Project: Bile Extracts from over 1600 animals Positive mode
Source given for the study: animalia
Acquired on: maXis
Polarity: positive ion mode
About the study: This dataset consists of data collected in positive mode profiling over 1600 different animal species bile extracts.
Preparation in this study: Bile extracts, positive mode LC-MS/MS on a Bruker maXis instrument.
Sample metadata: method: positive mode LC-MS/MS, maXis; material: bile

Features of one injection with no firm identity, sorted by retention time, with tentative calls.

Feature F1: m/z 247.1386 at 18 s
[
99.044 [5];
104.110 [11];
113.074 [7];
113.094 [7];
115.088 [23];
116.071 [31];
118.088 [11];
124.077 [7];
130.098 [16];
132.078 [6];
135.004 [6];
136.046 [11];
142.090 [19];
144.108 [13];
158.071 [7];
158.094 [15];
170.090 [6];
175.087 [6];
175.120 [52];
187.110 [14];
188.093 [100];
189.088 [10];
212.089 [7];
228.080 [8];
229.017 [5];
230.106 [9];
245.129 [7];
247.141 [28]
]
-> Ion C9H19N4O4+, likely [M+H]+ of C9H18N4O4; structure open. Likely class: Carboxylic acids and derivatives.
Peaks: 99.044 C5H7O2+ (C4H12N4O2 lost) | 115.088 C5H11N2O+ (C4H8N2O3 lost) | 116.071 C5H10NO2+ (C4H9N3O2 lost) | 124.077 C7H10NO+ (C2H9N3O3 lost) | 130.098 C5H12N3O+ (C4H7NO3 lost) | 158.071 C9H8N3+ (H11NO4 lost) | 188.093 C8H14NO4+ (CH5N3 lost) | 189.088 C7H13N2O4+ (C2H6N2 lost) | 247.141 C9H19N4O4+ precursor
Candidates for C9H18N4O4 [M+H]+, with the chance of each: 0.22 Octopine, CC(NC(CCCNC(=N)N)C(=O)O)C(=O)O | 0.10 5-carbamimidamido-2-(2-carboxyethylamino)pentanoic acid, N=C(N)NCCCC(NCCC(=O)O)C(=O)O | 0.03 NC(N)=NCCCC(NC(=O)CCO)C(=O)O (in silico) | 0.65 not listed

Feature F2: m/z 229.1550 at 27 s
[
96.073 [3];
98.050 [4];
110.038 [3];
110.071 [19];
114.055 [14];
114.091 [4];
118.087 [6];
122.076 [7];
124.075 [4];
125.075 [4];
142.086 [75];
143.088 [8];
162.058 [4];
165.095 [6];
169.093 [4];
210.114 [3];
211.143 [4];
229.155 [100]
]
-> Likely Tmap, CC(C(=O)N1CCCC1C(=O)[O-])[N+](C)(C)C (C11H21N2O3, [M]+).
Peaks: 114.055 C5H8NO2+ (C6H13NO lost) | 114.091 C6H12NO+ (C5H9NO2 lost) | 118.087 C5H12NO2+ (C6H9NO lost) | 124.075 C7H10NO+ (C4H11NO2 lost) | 142.086 C7H12NO2+ (C4H9NO lost) | 211.143 C11H19N2O2+ (H2O lost) | 229.155 C11H21N2O3+ precursor
Candidates for C11H20N2O3 [M]+, with the chance of each: 0.74 Tmap, CC(C(=O)N1CCCC1C(=O)[O-])[N+](C)(C)C | 0.26 not listed

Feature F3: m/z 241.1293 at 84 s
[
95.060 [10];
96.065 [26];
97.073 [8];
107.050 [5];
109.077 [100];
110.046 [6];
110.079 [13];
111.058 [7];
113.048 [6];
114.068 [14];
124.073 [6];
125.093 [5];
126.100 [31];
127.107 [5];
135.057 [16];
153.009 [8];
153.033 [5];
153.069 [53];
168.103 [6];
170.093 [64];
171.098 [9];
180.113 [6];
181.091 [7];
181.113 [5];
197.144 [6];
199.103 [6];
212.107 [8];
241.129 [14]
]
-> Ion formula probably C10H17N4O3+. This scan alone may not settle the call.
Peaks: 95.060 C5H7N2+ (C5H10N2O3 lost) | 107.050 C7H7O+ (C3H10N4O2 lost) | 109.077 C6H9N2+ (C4H8N2O3 lost) | 168.103 C9H14NO2+ (CH3N3O lost) | 170.093 C7H12N3O2+ (C3H5NO lost) | 180.113 C9H14N3O+ (CH3NO2 lost) | 241.129 C10H17N4O3+ precursor

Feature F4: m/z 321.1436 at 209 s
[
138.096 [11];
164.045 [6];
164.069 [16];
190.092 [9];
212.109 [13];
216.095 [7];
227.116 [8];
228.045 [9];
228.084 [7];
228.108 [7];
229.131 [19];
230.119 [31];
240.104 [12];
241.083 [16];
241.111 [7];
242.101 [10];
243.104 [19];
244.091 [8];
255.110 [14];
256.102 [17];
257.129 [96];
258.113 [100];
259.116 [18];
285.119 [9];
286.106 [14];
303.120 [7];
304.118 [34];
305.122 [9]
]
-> Ion C16H21N2O5+, likely [M+H]+ of C16H20N2O5; structure open.
Peaks: 212.109 C14H14NO+ (C2H7NO4 lost) | 230.119 C14H16NO2+ (C2H5NO3 lost) | 240.104 C15H14NO2+ (CH7NO3 lost) | 241.083 C10H13N2O5+ (C6H8 lost) | 242.101 C11H16NO5+ (C5H5N lost) | 257.129 C15H17N2O2+ (CH2O2 + H2O lost) | 258.113 C15H16NO3+ (CH5NO2 lost) | 286.106 C16H16NO4+ (H2O + NH3 lost) | 304.118 C16H18NO5+ (NH3 lost)

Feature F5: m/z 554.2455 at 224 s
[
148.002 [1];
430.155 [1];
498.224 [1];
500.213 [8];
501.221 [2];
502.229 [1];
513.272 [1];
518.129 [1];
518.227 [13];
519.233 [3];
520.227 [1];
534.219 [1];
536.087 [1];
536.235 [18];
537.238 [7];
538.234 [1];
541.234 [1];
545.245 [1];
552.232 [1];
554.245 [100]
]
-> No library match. Ranked ion formulas (unconfirmed): C34H37NO4P+ (score 0.74, explains 79%); C23H40NO14+ (score 0.26, explains 76%). If C34H37NO4P+: fragment formulas: 536.235 C34H35NO3P+, 501.221 C31H34O4P+. Mass differences fit H2O to 536.235, 2 H2O to 518.227, 3 H2O to 500.213.

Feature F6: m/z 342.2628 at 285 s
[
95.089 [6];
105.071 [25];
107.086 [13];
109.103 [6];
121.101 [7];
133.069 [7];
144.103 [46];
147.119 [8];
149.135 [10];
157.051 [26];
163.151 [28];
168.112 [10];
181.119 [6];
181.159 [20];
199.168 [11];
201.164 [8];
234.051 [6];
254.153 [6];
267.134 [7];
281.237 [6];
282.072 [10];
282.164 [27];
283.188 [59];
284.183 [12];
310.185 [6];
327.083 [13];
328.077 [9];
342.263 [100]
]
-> Ion formula probably C19H36NO4+.

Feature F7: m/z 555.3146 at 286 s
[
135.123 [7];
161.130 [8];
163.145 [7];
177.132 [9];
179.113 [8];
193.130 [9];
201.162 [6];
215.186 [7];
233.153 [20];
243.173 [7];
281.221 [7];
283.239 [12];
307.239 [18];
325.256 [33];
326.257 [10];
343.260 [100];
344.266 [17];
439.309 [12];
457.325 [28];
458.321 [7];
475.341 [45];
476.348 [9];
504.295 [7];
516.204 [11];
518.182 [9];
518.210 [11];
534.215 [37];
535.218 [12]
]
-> Composition C29H47O10+; not identified further.

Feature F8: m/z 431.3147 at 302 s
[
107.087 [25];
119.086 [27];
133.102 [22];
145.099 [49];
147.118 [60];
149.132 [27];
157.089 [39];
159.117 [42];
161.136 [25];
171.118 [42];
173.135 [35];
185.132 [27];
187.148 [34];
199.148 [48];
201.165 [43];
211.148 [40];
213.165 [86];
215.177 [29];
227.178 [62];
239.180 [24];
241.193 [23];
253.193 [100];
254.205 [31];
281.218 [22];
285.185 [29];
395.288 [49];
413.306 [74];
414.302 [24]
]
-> Tentatively CC(CCCC(CO)C(=O)O)C1CCC2C3C(O)CC4CC(O)CCC4(C)C3CC(O)C12C or a related isomer (C27H46O6, [M+H-2H2O]+). Likely class: Steroids and steroid derivatives. This scan alone may not settle the call.
Peaks: 119.086 C9H11+ | 133.102 C10H13+ | 147.118 C11H15+ | 149.132 C11H17+ | 159.117 C12H15+ | 171.118 C13H15+ | 185.132 C14H17+ | 187.148 C14H19+ | 199.148 C15H19+ | 201.165 C15H21+ | 211.148 C16H19+ | 213.165 C16H21+ | 227.178 C17H23+ | 239.180 C18H23+ (C9H20O4 lost) | 253.193 C19H25+ (C8H18O4 lost) | 285.185 C19H25O2+ (C8H18O2 lost) | 413.306 C27H41O3+ (H2O lost)

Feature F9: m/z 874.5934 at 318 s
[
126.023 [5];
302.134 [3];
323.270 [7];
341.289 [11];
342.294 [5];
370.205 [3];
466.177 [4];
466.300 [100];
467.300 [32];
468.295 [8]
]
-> Ion C50H84NO9S+, likely [M+H]+ of C50H83NO9S; structure open. Likely class: Steroids and steroid derivatives.
Peaks: 126.023 C2H8NO3S+ | 341.289 C21H41OS+

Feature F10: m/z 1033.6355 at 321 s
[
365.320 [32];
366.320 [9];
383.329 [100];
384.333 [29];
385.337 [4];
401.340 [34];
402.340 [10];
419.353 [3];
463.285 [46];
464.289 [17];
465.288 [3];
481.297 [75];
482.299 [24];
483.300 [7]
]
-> Ion formula probably C54H97O14S2+.
Peaks: 365.320 C27H41+ | 383.329 C27H43O+ | 401.340 C27H45O2+

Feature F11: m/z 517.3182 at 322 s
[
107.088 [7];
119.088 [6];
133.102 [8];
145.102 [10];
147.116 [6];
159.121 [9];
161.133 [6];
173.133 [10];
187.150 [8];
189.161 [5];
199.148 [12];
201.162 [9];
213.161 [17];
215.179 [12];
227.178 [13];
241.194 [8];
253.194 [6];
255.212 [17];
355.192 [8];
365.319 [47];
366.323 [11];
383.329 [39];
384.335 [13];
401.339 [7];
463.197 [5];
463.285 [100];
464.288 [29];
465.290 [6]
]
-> Ion C27H49O7S+, likely [M+H]+ of C27H48O7S; structure open. Much of the strong signal is not assigned to this ion.

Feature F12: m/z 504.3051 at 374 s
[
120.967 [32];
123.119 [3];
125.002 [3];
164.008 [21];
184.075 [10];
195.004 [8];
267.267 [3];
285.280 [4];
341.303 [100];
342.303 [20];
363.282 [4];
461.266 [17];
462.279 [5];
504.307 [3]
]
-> Probably LPE 18:0, C23H48NO7P, as [M+Na]+.
Peaks: 120.967 C2H2O4P+ | 164.008 C2H8NNaO4P+ | 195.004 C3H9NaO6P+ | 341.303 C21H41O3+ (C2H7NNaO4P lost) | 342.303 C20H40NO3+ (C3H8NaO4P lost) | 461.266 C21H43NaO7P+ (C2H5N lost) | 504.307 C23H48NNaO7P+ precursor

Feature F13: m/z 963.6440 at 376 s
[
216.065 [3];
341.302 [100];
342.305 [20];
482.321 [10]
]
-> Ion formula probably C46H97N2O14P2+.

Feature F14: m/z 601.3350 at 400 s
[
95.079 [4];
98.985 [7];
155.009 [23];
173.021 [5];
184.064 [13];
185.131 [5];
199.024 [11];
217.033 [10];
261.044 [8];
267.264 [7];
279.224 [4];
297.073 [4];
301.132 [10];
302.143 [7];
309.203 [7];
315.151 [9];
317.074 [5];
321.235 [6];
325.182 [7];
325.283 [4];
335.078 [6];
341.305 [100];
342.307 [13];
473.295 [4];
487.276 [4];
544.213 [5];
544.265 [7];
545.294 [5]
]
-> Probably LPI 18:0, C27H53O12P, as [M+H]+.
Peaks: 98.985 H4O4P+ | 155.009 C3H8O5P+ | 173.021 C3H10O6P+ | 185.131 C14H17+ | 199.024 C8H7O6+ | 217.033 C8H9O7+ | 325.182 C21H25O3+ | 341.305 C21H41O3+

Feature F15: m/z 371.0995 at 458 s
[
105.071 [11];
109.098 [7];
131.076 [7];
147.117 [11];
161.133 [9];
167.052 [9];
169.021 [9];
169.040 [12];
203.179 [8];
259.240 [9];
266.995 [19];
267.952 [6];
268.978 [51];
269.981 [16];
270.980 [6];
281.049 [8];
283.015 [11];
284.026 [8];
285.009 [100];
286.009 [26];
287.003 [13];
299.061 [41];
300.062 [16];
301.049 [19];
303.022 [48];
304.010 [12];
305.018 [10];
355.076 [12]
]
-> Reads as siloxane background ion.

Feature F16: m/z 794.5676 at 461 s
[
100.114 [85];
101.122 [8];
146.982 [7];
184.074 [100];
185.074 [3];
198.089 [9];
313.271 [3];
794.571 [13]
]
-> Ion formula probably C45H81NO8P+.
Peaks: 184.074 C5H15NO4P+ | 198.089 C6H17NO4P+ | 794.571 C45H81NO8P+ precursor

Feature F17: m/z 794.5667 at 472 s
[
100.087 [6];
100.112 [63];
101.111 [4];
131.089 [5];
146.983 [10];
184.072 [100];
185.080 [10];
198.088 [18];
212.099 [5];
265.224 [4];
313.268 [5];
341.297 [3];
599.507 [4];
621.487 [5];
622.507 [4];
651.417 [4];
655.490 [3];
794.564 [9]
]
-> Ion C45H81NO8P+, likely [M+H]+ of C45H80NO8P; structure open. Likely class: Glycerophospholipids.
Peaks: 100.112 C6H14N+ | 184.072 C5H15NO4P+ | 185.080 C9H13O4+ | 198.088 C6H17NO4P+ | 599.507 C39H67O4+ (C6H14NO4P lost) | 621.487 C34H70O7P+ (C11H11NO lost) | 794.564 C45H81NO8P+ precursor

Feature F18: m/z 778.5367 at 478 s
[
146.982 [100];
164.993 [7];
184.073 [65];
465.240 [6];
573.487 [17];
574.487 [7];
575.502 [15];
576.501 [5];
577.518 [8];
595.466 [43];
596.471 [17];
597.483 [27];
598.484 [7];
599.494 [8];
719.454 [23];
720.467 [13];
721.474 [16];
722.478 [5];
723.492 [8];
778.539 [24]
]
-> Composition C44H77NO8P+; not identified further. Likely class: Glycerophospholipids.
Peaks: 184.073 C5H15NO4P+ | 465.240 C25H38O6P+ | 573.487 C37H65O4+ | 575.502 C37H67O4+ | 576.501 C36H66NO4+ | 577.518 C37H69O4+ | 720.467 C40H67NO8P+ (C4H10 lost) | 723.492 C41H72O8P+ (C3H5N lost) | 778.539 C44H77NO8P+ precursor

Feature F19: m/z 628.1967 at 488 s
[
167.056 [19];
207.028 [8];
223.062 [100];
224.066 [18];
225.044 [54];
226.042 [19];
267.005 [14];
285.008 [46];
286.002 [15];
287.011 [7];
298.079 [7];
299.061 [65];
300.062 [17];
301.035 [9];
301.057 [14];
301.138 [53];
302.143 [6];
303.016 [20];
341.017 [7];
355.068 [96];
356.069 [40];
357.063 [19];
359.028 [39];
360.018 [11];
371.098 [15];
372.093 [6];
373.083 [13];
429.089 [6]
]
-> Reads as siloxane background ion.
